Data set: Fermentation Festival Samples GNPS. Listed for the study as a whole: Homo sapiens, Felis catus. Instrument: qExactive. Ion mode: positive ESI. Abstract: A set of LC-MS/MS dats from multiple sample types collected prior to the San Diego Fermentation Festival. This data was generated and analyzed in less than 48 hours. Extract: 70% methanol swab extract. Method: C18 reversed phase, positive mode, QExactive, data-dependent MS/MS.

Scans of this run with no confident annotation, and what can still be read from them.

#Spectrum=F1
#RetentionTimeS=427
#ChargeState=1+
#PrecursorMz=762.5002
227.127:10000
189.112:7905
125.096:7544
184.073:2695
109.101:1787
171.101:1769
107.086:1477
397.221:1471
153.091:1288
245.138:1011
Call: By mass alone: 171.101 C9H15O3+, 125.096 C8H13O+, 109.101 C8H13+, 107.086 C8H11+. Formula: undetermined. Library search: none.

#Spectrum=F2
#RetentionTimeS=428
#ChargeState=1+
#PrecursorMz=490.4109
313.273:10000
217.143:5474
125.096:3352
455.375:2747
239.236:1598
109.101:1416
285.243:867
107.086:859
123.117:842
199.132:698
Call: By mass alone: 125.096 C8H13O+, 123.117 C9H15+, 109.101 C8H13+, 107.086 C8H11+. Formula: undetermined. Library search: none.

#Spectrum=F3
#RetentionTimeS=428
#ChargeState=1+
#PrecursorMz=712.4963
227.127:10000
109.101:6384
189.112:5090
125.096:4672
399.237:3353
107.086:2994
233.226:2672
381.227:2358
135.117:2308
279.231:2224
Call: By mass alone: 135.117 C10H15+, 125.096 C8H13O+, 109.101 C8H13+, 107.086 C8H11+. Formula: undetermined. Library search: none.

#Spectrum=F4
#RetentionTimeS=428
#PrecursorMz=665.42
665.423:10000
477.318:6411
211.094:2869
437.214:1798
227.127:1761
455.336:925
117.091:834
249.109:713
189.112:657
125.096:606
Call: By mass alone: 125.096 C8H13O+, 117.091 C6H13O2+. Formula: undetermined. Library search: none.

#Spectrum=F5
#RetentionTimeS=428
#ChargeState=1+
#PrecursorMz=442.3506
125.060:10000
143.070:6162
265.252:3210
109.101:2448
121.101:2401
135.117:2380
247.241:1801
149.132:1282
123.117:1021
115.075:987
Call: By mass alone: 149.132 C11H17+, 143.070 C7H11O3+, 135.117 C10H15+, 125.060 C7H9O2+, 123.117 C9H15+, 121.101 C9H13+, 115.075 C6H11O2+, 109.101 C8H13+. Formula: undetermined. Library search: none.

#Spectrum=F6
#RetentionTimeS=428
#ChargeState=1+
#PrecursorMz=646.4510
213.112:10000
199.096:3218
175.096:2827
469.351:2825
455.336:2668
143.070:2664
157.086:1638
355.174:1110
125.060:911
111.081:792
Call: By mass alone: 157.086 C8H13O3+, 143.070 C7H11O3+, 125.060 C7H9O2+, 111.081 C7H11O+. Formula: undetermined. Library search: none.

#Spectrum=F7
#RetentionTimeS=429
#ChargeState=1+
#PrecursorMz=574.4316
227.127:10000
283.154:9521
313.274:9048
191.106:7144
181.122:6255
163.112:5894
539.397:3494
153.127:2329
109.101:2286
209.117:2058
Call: By mass alone: 163.112 C11H15O+, 153.127 C10H17O+, 109.101 C8H13+. Formula: undetermined. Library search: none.

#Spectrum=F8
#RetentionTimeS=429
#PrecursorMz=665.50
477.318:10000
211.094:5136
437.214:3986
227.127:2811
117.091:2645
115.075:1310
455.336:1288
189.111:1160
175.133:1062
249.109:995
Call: By mass alone: 117.091 C6H13O2+, 115.075 C6H11O2+. Formula: undetermined. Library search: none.

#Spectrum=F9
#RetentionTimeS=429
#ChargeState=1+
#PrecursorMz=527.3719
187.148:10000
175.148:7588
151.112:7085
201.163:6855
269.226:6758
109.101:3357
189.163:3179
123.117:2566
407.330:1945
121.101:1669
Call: By mass alone: 151.112 C10H15O+, 123.117 C9H15+, 121.101 C9H13+, 109.101 C8H13+. Formula: undetermined. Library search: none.

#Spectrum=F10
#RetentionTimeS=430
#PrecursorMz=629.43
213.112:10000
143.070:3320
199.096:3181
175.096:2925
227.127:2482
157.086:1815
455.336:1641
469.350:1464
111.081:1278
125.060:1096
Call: By mass alone: 157.086 C8H13O3+, 143.070 C7H11O3+, 125.060 C7H9O2+, 111.081 C7H11O+. Formula: undetermined. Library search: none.

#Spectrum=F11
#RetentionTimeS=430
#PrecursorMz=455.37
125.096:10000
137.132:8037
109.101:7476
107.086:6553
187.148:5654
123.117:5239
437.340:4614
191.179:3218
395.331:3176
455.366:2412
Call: By mass alone: 137.132 C10H17+, 125.096 C8H13O+, 123.117 C9H15+, 109.101 C8H13+, 107.086 C8H11+. Formula: undetermined. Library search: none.

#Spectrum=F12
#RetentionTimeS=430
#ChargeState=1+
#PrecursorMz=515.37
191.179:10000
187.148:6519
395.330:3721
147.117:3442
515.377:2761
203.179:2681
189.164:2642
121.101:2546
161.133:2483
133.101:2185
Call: By mass alone: 161.133 C12H17+, 147.117 C11H15+, 133.101 C10H13+, 121.101 C9H13+. Formula: undetermined. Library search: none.

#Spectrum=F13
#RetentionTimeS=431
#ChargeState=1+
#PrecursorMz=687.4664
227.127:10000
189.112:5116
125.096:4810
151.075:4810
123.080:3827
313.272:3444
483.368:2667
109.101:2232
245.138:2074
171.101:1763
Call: By mass alone: 125.096 C8H13O+, 123.080 C8H11O+, 109.101 C8H13+. Formula: undetermined. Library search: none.

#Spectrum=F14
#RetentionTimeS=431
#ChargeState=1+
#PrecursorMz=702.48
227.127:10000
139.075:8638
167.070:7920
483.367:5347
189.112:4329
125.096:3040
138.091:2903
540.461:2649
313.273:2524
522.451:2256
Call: By mass alone: 138.091 C8H12NO+, 125.096 C8H13O+. Formula: undetermined. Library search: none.

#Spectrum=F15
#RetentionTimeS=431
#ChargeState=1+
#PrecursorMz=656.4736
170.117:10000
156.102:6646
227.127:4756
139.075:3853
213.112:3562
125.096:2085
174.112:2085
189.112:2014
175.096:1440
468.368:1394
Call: By mass alone: 174.112 C8H16NO3+, 170.117 C9H16NO2+, 156.102 C8H14NO2+, 125.096 C8H13O+. Formula: undetermined. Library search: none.
